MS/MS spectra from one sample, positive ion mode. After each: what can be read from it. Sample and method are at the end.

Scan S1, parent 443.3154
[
69.0698:100 "C5H9+"
81.0703:80 "C6H9+"
83.0846:30 "C6H11+"
89.0599:13
93.0702:13 "C7H9+"
121.1026:17
125.1319:13 "C9H17+"
147.1174:16 "C11H15+"
157.1005:13 "C12H13+"
203.1792:13 "C15H23+"
207.1003:16
397.3073:13
425.3051:16 "C28H41O3+ loss of H2O"
443.3179:14 "C28H43O4+ (precursor)"
]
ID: Ion formula probably C28H43O4+. Confidence 0.84. Retention time: 13.6 min.

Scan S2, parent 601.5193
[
69.0697:19 "C5H9+"
71.0842:11
81.0691:34 "C6H9+"
83.0850:20 "C6H11+"
95.0847:27 "C7H11+"
97.1005:23 "C7H13+"
109.1021:20 "C8H13+"
111.1170:14 "C8H15+"
121.1008:25 "C9H13+"
135.1165:28 "C10H15+"
247.2424:21 "C18H31+"
263.1648:9 "C16H23O3+"
265.2528:60 "C18H33O+"
601.5209:100 "C39H69O4+ (precursor)"
]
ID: Ion formula probably C39H69O4+. Confidence 0.84. Retention time: 13.7 min.

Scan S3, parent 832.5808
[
86.0960:26 "C5H12N+"
95.0852:8 "C7H11+"
109.0999:7
146.9809:100 "C2H5NaO4P+"
184.0725:25
575.5067:7
627.5359:13 "C41H71O4+"
649.5198:47 "C43H69O4+ loss of C3H15NNaO4P"
650.5195:32
651.4621:24
651.5209:8
652.4648:6
773.5075:9 "C43H75NaO8P+ loss of C3H9N"
774.5129:10
]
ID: Ion C46H84NNaO8P+, likely [M+Na]+ of C46H84NO8P; structure open. Likely class: Glycerophospholipids. This scan alone may not settle the call. Confidence 0.72. Retention time: 13.8 min.

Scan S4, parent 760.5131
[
55.0549:50 "C4H7+"
57.0703:100 "C4H9+"
67.0548:84 "C5H7+"
69.0704:49 "C5H9+"
71.0860:58 "C5H11+"
81.0702:92 "C6H9+"
83.0861:22 "C6H11+"
85.1013:44 "C6H13+"
88.0396:17 "C3H6NO2+"
93.0701:26 "C7H9+"
95.0856:93 "C7H11+"
109.1014:36 "C8H13+"
123.1168:18 "C9H15+"
184.0735:24 "C5H15NO4P+"
]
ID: Probably PS 34:2, C40H74NO10P, as [M+H]+. Confidence 0.85. Retention time: 13.9 min.

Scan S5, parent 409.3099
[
55.0538:24 "C4H7+"
57.0700:44 "C4H9+"
69.0698:100 "C5H9+"
83.0468:14
109.0991:20
119.0500:14 "C8H7O+"
141.0678:13
159.0769:17
173.0931:30
188.1114:14
195.0802:12 "C14H11O+"
197.1318:13 "C15H17+"
215.1409:13
217.1255:17
]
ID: Ion formula probably C28H41O2+. This scan alone may not settle the call. Confidence 0.82. Retention time: 14.0 min.

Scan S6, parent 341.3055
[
55.0544:57 "C4H7+"
57.0338:54 "C3H5O+"
57.0701:100 "C4H9+"
67.0548:16 "C5H7+"
69.0702:2
71.0836:13
79.0531:3
81.0702:10 "C6H9+"
114.9835:6
119.0832:5
156.0935:9
169.0978:3
170.1105:8
195.1150:7
]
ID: A weak lead: MG 18:0, C21H42O4, [M+H-H2O]+. Confidence 0.56. Retention time: 14.3 min.

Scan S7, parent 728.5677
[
83.0867:6
259.2414:12 "C19H31+"
272.2585:11 "C16H34NO2+"
277.2505:11
282.2793:7 "C18H36NO+"
294.2776:9
382.3289:5
536.5051:6 "C34H66NO3+ loss of C7H12O6"
548.5051:23 "C35H66NO3+ loss of C6H12O6"
549.5070:15
566.5162:100 "C35H68NO4+ loss of C6H10O5"
567.5183:47
568.5225:9
589.5178:6 "C38H69O4+ loss of C3H9NO5"
]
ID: Ion C41H78NO9+, likely [M+H]+ of C41H77NO9; structure open. Confidence 0.82. Retention time: 14.6 min.

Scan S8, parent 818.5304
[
62.9369:4
86.0965:4 "C5H12N+"
163.1494:4
265.1626:5
340.1634:7
475.1615:3
575.4979:4
635.4668:35
674.1869:4
759.4547:33 "C41H69NaO9P+ loss of C3H9N"
760.4573:16
761.4731:11 "C41H71NaO9P+ loss of C3H7N"
763.4660:3
818.5308:100 "C44H78NNaO9P+ (precursor)"
]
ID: Probably PC 36:5;O, C44H78NO9P, as [M+Na]+. Confidence 0.75. Retention time: 14.6 min.

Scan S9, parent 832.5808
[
57.0704:14 "C4H9+"
67.0538:32 "C5H7+"
69.0702:26 "C5H9+"
71.0728:9
81.0702:60 "C6H9+"
86.0962:71 "C5H12N+"
93.0693:20 "C7H9+"
95.0850:29 "C7H11+"
97.1012:12 "C7H13+"
136.1189:8
146.9817:100 "C2H5NaO4P+"
183.1380:10 "C11H19O2+"
184.0733:48
653.4761:10
]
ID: A weak lead: PC 38:4, C46H84NO8P, [M+Na]+. Confidence 0.64. Retention time: 14.9 min.

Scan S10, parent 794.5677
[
60.0812:2
86.0965:11 "C5H12N+"
104.1067:3
146.9811:20
184.0737:100 "C5H15NO4P+"
185.0756:4
223.9726:3
589.5212:2
590.5250:2
611.5032:5 "C40H67O4+ loss of C5H14NO4P"
612.5049:4
]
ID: Ion formula probably C45H81NO8P+. Retention time: 15.0 min.

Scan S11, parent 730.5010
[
117.0961:19
184.0727:32 "C5H15NO4P+"
264.1368:20 "C11H23NO4P+"
313.2768:22 "C22H35N+•"
352.7212:17
507.4083:59
508.4093:31
571.4720:20 "C37H63O4+ loss of C2H10NO5P"
589.4849:100
589.5130:29
590.4886:60 "C33H69NO5P+ loss of C6H4O4"
591.4930:19
630.4113:16 "C33H61NO8P+ loss of C6H12O"
730.5045:64 "C39H73NO9P+ (precursor)"
]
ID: Ion formula probably C39H73NO9P+. Likely class: Glycerophospholipids. Confidence 0.75. Retention time: 15.1 min.

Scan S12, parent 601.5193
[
55.0542:32 "C4H7+"
57.0694:17 "C4H9+"
67.0542:74 "C5H7+"
69.0700:100 "C5H9+"
81.0695:79 "C6H9+"
83.0856:60 "C6H11+"
93.0694:27 "C7H9+"
95.0849:70 "C7H11+"
97.1004:23 "C7H13+"
107.0842:19
109.1005:36 "C8H13+"
121.1001:33
135.1160:17 "C10H15+"
137.1317:16 "C10H17+"
]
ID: Ion C39H69O4+, likely [M+H-H2O]+ of C39H70O5; structure open. Confidence 0.89. Retention time: 15.1 min.

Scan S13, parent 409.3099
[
67.0536:12 "C5H7+"
69.0698:100 "C5H9+"
81.0680:18
83.0854:17 "C6H11+"
107.0859:13 "C8H11+"
123.1167:23 "C9H15+"
189.0893:21
190.0917:15
215.1407:12
237.1628:13 "C18H21+ loss of C10H20O2"
243.1355:14
285.1852:42 "C19H25O2+ loss of C9H16"
339.2325:17 "C23H31O2+ loss of C5H10"
409.3081:15 "C28H41O2+ (precursor)"
]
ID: Ion formula probably C28H41O2+. Confidence 0.65. Retention time: 15.2 min.

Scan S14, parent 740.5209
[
67.0546:12 "C5H7+"
69.0703:29 "C5H9+"
81.0699:23 "C6H9+"
83.0852:15 "C6H11+"
95.0854:31 "C7H11+"
97.1015:20 "C7H13+"
109.1013:19 "C8H13+"
111.1160:15 "C8H15+"
121.1015:15 "C9H13+"
135.1164:30 "C10H15+"
164.0076:16 "C2H8NNaO4P+"
265.2521:30 "C18H33O+"
339.2896:15 "C21H39O3+"
603.5351:100
]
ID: Probably PE 34:1, C39H76NO8P, as [M+Na]+. Another ion of the same compound would help confirm this. Confidence 0.71. Retention time: 15.5 min.

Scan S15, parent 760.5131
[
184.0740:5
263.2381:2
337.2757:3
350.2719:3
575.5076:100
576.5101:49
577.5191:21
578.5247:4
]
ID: The ion is C40H75NO10P+. Retention time: 15.5 min.

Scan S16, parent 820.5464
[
55.0543:6 "C4H7+"
57.0712:6
67.0552:12 "C5H7+"
81.0685:12
86.0967:100 "C5H12N+"
93.0706:9 "C7H9+"
95.0846:6 "C7H11+"
105.0686:6
146.9812:27 "C2H5NaO4P+"
151.1114:9 "C10H15O+"
184.0743:6 "C5H15NO4P+"
357.2427:7 "C23H33O3+"
637.4818:12
638.4880:11 "C35H70NNaO5P+ loss of C9H10O4"
]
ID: Ion C44H80NNaO9P+, likely [M+Na]+ of C44H80NO9P; structure open. Likely class: Glycerophospholipids. Confidence 0.75. Retention time: 15.7 min.

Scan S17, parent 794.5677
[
86.0976:26
95.0858:5 "C7H11+"
146.9822:66 "C2H5NaO4P+"
184.0739:100
236.1500:13 "C10H22NO5+"
482.3857:5
500.3922:8
512.3567:5
589.5211:10
590.5221:8
611.5013:24
612.5065:12
735.4899:7
761.6119:6
]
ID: Ion formula probably C43H82NNaO8P+. Confidence 0.67. Retention time: 15.8 min.

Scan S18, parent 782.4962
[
184.0740:100 "C5H15NO4P+"
185.0771:3
207.9983:19
575.5070:2
601.5215:12
782.4968:16 "C42H73NO10P+ (precursor)"
]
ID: Ion formula probably C42H73NO10P+. Confidence 0.56. Retention time: 15.8 min.

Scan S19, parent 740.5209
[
55.0542:57 "C4H7+"
57.0700:36 "C4H9+"
67.0540:69 "C5H7+"
69.0702:70 "C5H9+"
71.0851:20 "C5H11+"
81.0692:100 "C6H9+"
83.0854:61 "C6H11+"
93.0692:29 "C7H9+"
95.0849:68 "C7H11+"
97.1003:25 "C7H13+"
107.0840:18
109.1009:44 "C8H13+"
120.9658:21
121.1002:46 "C9H13+"
]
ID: A weak lead: PE 34:1, C39H76NO8P, [M+Na]+. Confidence 0.55. Retention time: 16.0 min.

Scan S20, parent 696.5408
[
245.2266:19 "C18H29+"
258.2438:19
259.2398:20
260.2454:13
262.2516:38
263.2544:13
276.2681:47 "C19H34N+"
516.4784:100 "C34H62NO2+ loss of C6H12O6"
517.4850:30 "C34H63NO2+•"
518.4952:27
534.4893:19 "C34H64NO3+ loss of C6H10O5"
599.5029:17 "C39H67O4+ loss of CH7NO4"
600.5129:13 "C39H68O4+•"
696.5425:94 "C40H74NO8+ (precursor)"
]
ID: Ion C40H74NO8+, likely [M+H]+ of C40H73NO8; structure open. Likely class: Sphingolipids. Confidence 0.72. Retention time: 16.1 min.

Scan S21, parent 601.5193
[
57.0690:9 "C4H9+"
67.0554:6
69.0703:8 "C5H9+"
81.0704:14 "C6H9+"
83.0860:15 "C6H11+"
95.0857:15 "C7H11+"
97.1012:10 "C7H13+"
109.1011:11 "C8H13+"
121.1009:10 "C9H13+"
123.1157:6
137.1321:10 "C10H17+"
263.2379:9 "C18H31O+"
265.2536:10 "C18H33O+"
601.5214:100 "C39H69O4+ (precursor)"
]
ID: Ion formula probably C39H69O4+. Retention time: 16.1 min.

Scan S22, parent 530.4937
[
57.0705:9 "C4H9+"
69.0699:9 "C5H9+"
81.0691:13 "C6H9+"
91.0538:10 "C7H7+"
95.0859:18 "C7H11+"
96.0807:7 "C6H10N+"
105.0694:10 "C8H9+"
107.0852:8 "C8H11+"
108.0806:9 "C7H10N+"
119.0855:7 "C9H11+"
147.1152:7
149.1185:7
276.2685:100 "C19H34N+"
277.2711:30
]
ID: Ion formula probably C35H64NO2+. Confidence 0.84. Retention time: 16.8 min.

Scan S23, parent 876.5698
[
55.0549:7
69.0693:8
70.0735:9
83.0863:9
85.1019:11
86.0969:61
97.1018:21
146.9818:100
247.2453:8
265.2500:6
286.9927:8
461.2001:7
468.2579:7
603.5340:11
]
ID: By mass alone: 86.0969 C5H12N+, 69.0693 C5H9+. Often a marker: 86.0969 (leucine or isoleucine immonium); isomers are possible. No confident formula. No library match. Retention time: 17.1 min.

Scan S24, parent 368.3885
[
55.0551:11 "C4H7+"
57.0698:100 "C4H9+"
58.0724:20
69.0698:50 "C5H9+"
88.0648:33
88.0749:46 "C4H10NO+"
97.1006:35 "C7H13+"
102.0887:49
131.0804:17
180.1760:10
185.1275:19
200.1711:9
200.2012:74 "C12H26NO+ loss of C12H24"
368.3884:27 "C24H50NO+ (precursor)"
]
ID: [M+H]+ of C24H49NO; a weak lead is N-dodecyldodecanamide, CCCCCCCCCCCCNC(=O)CCCCCCCCCCC or something close to it. Confidence 0.60. Retention time: 17.2 min.
Chance of each structure for C24H49NO [M+H]+: N-dodecyldodecanamide, CCCCCCCCCCCCNC(=O)CCCCCCCCCCC: 0.60; something else: 0.40

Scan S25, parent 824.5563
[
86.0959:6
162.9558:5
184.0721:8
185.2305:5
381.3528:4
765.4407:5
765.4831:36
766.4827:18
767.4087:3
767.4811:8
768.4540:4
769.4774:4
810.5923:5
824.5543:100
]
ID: Losses from the precursor: C3H9N to 765.4831. By mass alone: 86.0959 C5H12N+. No confident formula. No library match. Retention time: 17.2 min.

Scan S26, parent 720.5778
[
56.0496:100 "C3H6N+"
74.0602:13 "C3H8NO+"
102.0554:34 "C4H8NO2+"
130.0857:11 "C6H12NO2+"
148.0970:27 "C6H14NO3+"
158.0808:46 "C7H12NO3+"
176.0920:28 "C7H14NO4+"
194.1027:89 "C7H16NO5+"
195.1048:10
337.2753:11 "C24H35N+•"
364.2857:53 "C22H38NO3+"
365.2893:13
366.3013:41 "C22H40NO3+"
367.3055:13
]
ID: Ion formula probably C43H78NO7+. Confidence 0.68. Retention time: 17.4 min.

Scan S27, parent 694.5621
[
56.0493:100 "C3H6N+"
81.0692:16 "C6H9+"
85.1012:12 "C6H13+"
102.0550:39 "C4H8NO2+"
114.0541:26 "C5H8NO2+"
130.0862:11 "C6H12NO2+"
148.0965:21 "C6H14NO3+"
158.0801:57
176.0897:17
194.1023:88 "C7H16NO5+"
276.2679:16 "C19H34N+"
340.2841:35 "C20H38NO3+"
364.2833:48 "C22H38NO3+"
432.3290:12
]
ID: Ion formula probably C41H76NO7+. This scan alone may not settle the call. Confidence 0.82. Retention time: 17.5 min.

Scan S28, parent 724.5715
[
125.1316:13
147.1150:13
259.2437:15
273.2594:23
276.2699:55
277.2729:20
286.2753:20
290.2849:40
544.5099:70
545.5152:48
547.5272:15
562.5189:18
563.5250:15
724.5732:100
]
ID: Ion formula probably C42H78NO8+. Retention time: 17.8 min.

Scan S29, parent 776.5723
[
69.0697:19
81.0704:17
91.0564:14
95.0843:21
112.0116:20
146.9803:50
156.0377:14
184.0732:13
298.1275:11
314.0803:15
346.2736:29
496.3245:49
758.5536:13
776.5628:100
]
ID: By mass alone: 81.0704 C6H9+, 69.0697 C5H9+. No confident formula. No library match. Retention time: 18.1 min.

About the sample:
Organism or sample type: Tolypocladium inflatum
Acquired on: 6545 Q-TOF LC/MS
Preparation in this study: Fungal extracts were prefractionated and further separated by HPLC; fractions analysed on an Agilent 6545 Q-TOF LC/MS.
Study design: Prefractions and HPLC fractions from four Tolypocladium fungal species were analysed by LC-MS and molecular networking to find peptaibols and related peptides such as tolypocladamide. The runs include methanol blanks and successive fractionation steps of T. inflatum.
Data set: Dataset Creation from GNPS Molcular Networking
